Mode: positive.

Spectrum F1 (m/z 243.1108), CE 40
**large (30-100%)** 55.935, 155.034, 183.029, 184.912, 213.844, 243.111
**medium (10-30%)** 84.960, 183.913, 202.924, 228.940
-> The ion is C12H16N2NaO2+. This ion alone may not settle the call. The spectrum may be mixed. It comes off at 272 s.

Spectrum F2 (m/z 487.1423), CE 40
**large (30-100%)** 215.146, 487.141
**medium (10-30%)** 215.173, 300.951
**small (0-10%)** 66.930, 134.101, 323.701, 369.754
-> The ion is C19H28NaO13+. This scan alone may not settle the call. Some main peaks are unassigned, so the spectrum may be mixed. It comes off at 272 s.

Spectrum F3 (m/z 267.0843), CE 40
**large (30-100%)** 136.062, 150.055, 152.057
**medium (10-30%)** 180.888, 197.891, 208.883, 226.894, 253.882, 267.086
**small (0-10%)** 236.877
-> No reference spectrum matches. No confident formula. The spectrum may be mixed. It comes off at 272 s.

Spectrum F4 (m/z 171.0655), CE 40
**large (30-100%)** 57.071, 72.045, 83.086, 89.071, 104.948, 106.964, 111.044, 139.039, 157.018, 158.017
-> Tentative composition C8H11O4+. The call may need more than this one scan. The spectrum may be mixed. It comes off at 272 s.

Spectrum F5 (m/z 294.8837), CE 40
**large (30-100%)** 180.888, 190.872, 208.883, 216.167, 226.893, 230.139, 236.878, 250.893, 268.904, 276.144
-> Likely iron adduct ion: Fe2C4H7O8+. (p = 0.70) The spectrum may be mixed. It comes off at 272 s.

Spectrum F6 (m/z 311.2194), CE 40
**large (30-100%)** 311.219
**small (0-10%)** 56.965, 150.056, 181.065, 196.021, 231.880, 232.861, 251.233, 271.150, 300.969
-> Tentative composition C16H32NaO4+. This ion alone may not settle the call. It comes off at 273 s.

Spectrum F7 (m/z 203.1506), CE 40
**large (30-100%)** 130.065, 143.118 [C7H15N2O+ (loss of CH4N2O)], 144.102 [C7H14NO2+ (loss of CH5N3)], 157.076, 203.150 [C8H19N4O2+ precursor]
**medium (10-30%)** 86.097 [C5H12N+ (loss of C3H7N3O2)], 102.055 [C4H8NO2+ (loss of C4H11N3)], 186.124 [C8H16N3O2+ (loss of NH3)]
**small (0-10%)** 72.081 [C4H10N+ (loss of C4H9N3O2)], 189.001
-> C8H19N4O2+; most likely C8H18N4O2 as [M+H]+. No structure assigned. (p = 0.74) The spectrum may be mixed. It comes off at 273 s.
Candidates for C8H18N4O2 [M+H]+, with the chance of each: COCC(=O)NCCCCNC(=N)N (in silico): 0.16; CC(O)C(=O)NCCCCNC(=N)N (in silico): 0.04; other: 0.80

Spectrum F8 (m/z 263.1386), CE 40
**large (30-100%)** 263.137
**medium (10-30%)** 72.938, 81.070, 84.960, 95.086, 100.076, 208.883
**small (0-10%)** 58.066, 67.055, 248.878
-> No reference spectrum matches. No confident formula. Small ions: 100.076 C5H10NO+, 95.086 C7H11+, 81.070 C6H9+, 67.055 C5H7+, 58.066 C3H8N+. The spectrum may be mixed. It comes off at 273 s.

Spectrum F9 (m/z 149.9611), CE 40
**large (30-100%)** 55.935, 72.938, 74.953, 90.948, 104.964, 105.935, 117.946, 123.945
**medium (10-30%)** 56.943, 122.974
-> Reads as inorganic or metal-containing ion. (p = 0.80). It comes off at 273 s.

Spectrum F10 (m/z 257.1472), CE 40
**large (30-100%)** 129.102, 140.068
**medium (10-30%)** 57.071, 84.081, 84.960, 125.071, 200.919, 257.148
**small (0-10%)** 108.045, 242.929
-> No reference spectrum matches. No confident formula. Small ions: 84.081 C5H10N+, 57.071 C4H9+. The spectrum may be mixed. It comes off at 274 s.

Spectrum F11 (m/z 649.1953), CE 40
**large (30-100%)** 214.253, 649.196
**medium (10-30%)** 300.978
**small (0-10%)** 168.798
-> The ion is C25H38NaO18+. This scan alone may not settle the call. Some main peaks are unassigned, so the spectrum may be mixed. It comes off at 274 s.

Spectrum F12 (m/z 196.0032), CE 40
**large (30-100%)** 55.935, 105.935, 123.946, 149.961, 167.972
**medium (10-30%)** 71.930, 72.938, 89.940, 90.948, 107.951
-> Reads as inorganic or metal-containing ion. (p = 0.80). It comes off at 274 s.

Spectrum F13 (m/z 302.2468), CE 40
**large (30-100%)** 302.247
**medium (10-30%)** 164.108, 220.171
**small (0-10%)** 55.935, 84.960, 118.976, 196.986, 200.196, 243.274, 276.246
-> Tentative composition C20H32NO+. This scan alone may not settle the call. It comes off at 274 s.

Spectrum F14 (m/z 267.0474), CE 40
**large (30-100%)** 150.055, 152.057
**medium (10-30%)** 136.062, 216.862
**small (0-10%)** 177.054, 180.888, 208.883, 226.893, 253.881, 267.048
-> The ion is C10H12NaO7+. This ion alone may not settle the call. Some main peaks are unassigned, so the spectrum may be mixed. The spectrum may be mixed. It comes off at 274 s.

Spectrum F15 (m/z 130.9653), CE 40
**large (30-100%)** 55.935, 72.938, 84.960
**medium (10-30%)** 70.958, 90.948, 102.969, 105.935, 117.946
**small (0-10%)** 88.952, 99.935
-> Reads as inorganic or metal-containing ion. (p = 0.80) The spectrum may be mixed. It comes off at 275 s.

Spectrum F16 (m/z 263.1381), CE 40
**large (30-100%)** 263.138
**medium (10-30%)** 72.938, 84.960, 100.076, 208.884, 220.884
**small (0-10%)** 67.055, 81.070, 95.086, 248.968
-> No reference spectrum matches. No confident formula. Small ions: 100.076 C5H10NO+, 95.086 C7H11+, 81.070 C6H9+, 67.055 C5H7+. The spectrum may be mixed. It comes off at 275 s.

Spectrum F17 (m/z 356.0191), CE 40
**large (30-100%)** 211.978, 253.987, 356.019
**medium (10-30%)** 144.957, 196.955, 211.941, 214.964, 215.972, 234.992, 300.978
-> Reads as inorganic or metal-containing ion. (p = 0.65). It comes off at 275 s.

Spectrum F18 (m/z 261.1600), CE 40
**large (30-100%)** 98.097 [C6H12N+ (loss of C9H9NO2)], 261.160 [C15H21N2O2+ precursor]
**small (0-10%)** 55.935, 72.938, 84.960, 86.097 [C5H12N+ (loss of C10H9NO2)], 114.092 [C6H12NO+ (loss of C9H9NO)], 208.884, 219.057, 220.884
-> Tentative composition C15H21N2O2+. This scan alone may not settle the call. (p = 0.81). It comes off at 275 s.

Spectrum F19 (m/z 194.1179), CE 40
**large (30-100%)** 135.044 [C8H7O2+ (loss of C3H9N)], 194.118 [C11H16NO2+ precursor]
**medium (10-30%)** 58.066 [C3H8N+ (loss of C8H8O2)], 107.049 [C7H7O+ (loss of C4H9NO)]
**small (0-10%)** 55.935, 90.948, 103.940, 134.975, 147.966, 175.977
-> Tentative composition C11H16NO2+. The call may need more than this one scan. (p = 0.67). It comes off at 275 s.

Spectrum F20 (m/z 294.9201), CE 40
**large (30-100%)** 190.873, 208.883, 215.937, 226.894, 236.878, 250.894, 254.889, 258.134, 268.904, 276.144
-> Reads as inorganic or metal-containing ion. This scan alone may not settle the call. (p = 0.78). It comes off at 275 s.

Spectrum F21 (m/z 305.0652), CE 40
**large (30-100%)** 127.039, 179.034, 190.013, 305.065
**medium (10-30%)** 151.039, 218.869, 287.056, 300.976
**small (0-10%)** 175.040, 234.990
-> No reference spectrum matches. No confident formula. Losses from the precursor: H2O to 287.056. Small ions: 127.039 C6H7O3+. It comes off at 275 s.

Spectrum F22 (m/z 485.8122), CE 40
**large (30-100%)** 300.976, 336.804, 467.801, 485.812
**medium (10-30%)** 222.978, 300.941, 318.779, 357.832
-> Reads as inorganic or metal-containing ion. This scan alone may not settle the call. (p = 0.78). It comes off at 276 s.

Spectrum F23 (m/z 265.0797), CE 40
**large (30-100%)** 122.071, 149.032 [C5H6N2NaO2+ (loss of C5H8O3)], 265.080 [C10H14N2NaO5+ precursor]
**medium (10-30%)** 84.960, 144.048, 208.884, 236.880, 237.909
**small (0-10%)** 81.045 [C4H5N2+ (loss of C6H9NaO5)], 247.136
-> Likely Thymidine, Cc1cn(C2CC(O)C(CO)O2)c(=O)[nH]c1=O (C10H14N2O5, [M+Na]+). This scan alone may not settle the call. (p = 0.72) The spectrum may be mixed. It comes off at 276 s.
Candidates for C10H14N2O5 [M+Na]+, with the chance of each: Thymidine, Cc1cn(C2CC(O)C(CO)O2)c(=O)[nH]c1=O: 0.72; other: 0.28

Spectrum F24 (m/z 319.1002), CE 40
**large (30-100%)** 319.100 [C11H20NaO9+ precursor]
**medium (10-30%)** 157.048 [C5H10NaO4+ (loss of C6H10O5)]
**small (0-10%)** 84.960, 90.948, 166.129, 203.054 [C6H12NaO6+ (loss of C5H8O3)], 218.869, 273.094 [C10H18NaO7+ (loss of CH2O2)], 292.024, 300.957
-> C11H20NaO9+; most likely C11H20O9 as [M+Na]+. No structure assigned. (p = 0.86). It comes off at 276 s.
Candidates for C11H20O9 [M+Na]+, with the chance of each: O=C(O)C(O)CCCOC1OC(CO)C(O)C(O)C1O: 0.25; CC(=O)OCC(CO)OC1OC(CO)C(O)C(O)C1O: 0.04; other: 0.71

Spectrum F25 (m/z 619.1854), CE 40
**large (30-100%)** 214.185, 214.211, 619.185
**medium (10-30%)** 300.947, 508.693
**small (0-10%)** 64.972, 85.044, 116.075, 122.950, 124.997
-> Tentative composition C24H36NaO17+. This scan alone may not settle the call. Some main peaks are unassigned, so the spectrum may be mixed. It comes off at 276 s.

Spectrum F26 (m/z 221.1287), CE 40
**large (30-100%)** 221.129 [C12H17N2O2+ precursor]
**medium (10-30%)** 58.066 [C3H8N+ (loss of C9H9NO2)]
**small (0-10%)** 104.107, 130.065 [C9H8N+ (loss of C3H9NO2)], 132.044 [C8H6NO+ (loss of C4H11NO)], 148.076 [C9H10NO+ (loss of C3H7NO)], 157.076 [C10H9N2+ (loss of C2H8O2)], 158.060 [C10H8NO+ (loss of C2H9NO)], 160.076 [C10H10NO+ (loss of C2H7NO)], 175.087 [C10H11N2O+ (loss of C2H6O)]
-> C12H17N2O2+; most likely C12H16N2O2 as [M+H]+. No structure assigned. (p = 0.77). It comes off at 276 s.
Candidates for C12H16N2O2 [M+H]+, with the chance of each: O=c1cccc2n1CC1CC2CN(CO)C1: 0.46; C[N+]1([O-])CC2CC(C1)c1cccc(=O)n1C2: 0.03; other: 0.51

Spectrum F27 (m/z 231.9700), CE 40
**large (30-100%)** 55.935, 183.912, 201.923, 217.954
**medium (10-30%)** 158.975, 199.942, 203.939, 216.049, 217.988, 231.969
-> Reads as inorganic or metal-containing ion. (p = 0.80). It comes off at 276 s.

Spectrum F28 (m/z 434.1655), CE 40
**large (30-100%)** 85.029 [C4H5O2+], 110.060 [C6H8NO+], 272.112 [C12H18NO6+ (loss of C6H10O5)], 300.969, 434.165 [C18H28NO11+ precursor]
**medium (10-30%)** 145.049 [C6H9O4+], 152.071 [C8H10NO2+], 175.916, 273.092
**small (0-10%)** 75.100
-> Tentative composition C18H28NO11+. (p = 0.74). It comes off at 277 s.
Candidates for C18H27NO11 [M+H]+, with the chance of each: Nc1ccc(OC2OC(CO)C(OC3OC(CO)C(O)C(O)C3O)C(O)C2O)cc1: 0.27; Nc1ccc(OC2OC(COC3OC(CO)C(O)C(O)C3O)C(O)C(O)C2O)cc1 (in silico): 0.03; Nc1ccc(OC2OC(CO)C(O)C(OC3OC(CO)C(O)C(O)C3O)C2O)cc1 (in silico): 0.03; other: 0.67

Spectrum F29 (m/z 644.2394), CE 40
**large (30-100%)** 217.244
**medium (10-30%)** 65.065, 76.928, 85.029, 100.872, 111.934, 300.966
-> Tentative composition C25H42NO18+. This scan alone may not settle the call. Some main peaks are unassigned, so the spectrum may be mixed. It comes off at 277 s.

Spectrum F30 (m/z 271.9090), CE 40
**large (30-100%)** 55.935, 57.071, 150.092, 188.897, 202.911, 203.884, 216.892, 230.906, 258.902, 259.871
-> Reads as inorganic or metal-containing ion. (p = 0.80) The spectrum may be mixed. It comes off at 277 s.

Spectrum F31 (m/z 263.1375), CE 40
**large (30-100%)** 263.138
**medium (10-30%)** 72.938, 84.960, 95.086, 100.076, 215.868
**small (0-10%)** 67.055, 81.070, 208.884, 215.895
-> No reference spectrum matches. No confident formula. Small ions: 100.076 C5H10NO+, 95.086 C7H11+, 81.070 C6H9+, 67.055 C5H7+. The spectrum may be mixed. It comes off at 278 s.

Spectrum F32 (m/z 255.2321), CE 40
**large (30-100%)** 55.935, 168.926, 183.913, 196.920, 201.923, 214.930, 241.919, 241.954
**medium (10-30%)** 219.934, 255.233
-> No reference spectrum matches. No confident formula. The spectrum may be mixed. It comes off at 278 s.

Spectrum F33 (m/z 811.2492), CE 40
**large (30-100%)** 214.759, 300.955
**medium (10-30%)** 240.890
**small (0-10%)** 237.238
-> Tentative composition C31H48NaO23+. This ion alone may not settle the call. Some main peaks are unassigned, so the spectrum may be mixed. It comes off at 278 s.

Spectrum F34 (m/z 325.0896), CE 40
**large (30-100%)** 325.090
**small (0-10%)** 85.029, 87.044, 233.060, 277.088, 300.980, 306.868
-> Tentative composition C13H18NaO8+. This scan alone may not settle the call. It comes off at 278 s.

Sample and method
Organism: Triticum aestivum
Mass spectrometer: Thermo Q Exactive HF-X Orbitrap
Sample metadata: extract: 80% methanol; method: positive polarity, C18; material: grain; strain: Zhoumai 22; sample source: wheat grains; chromatography: Reversed phase; Thermo Hypersil GOLD C18 (100 x 2.1mm, 1.9um)
Title: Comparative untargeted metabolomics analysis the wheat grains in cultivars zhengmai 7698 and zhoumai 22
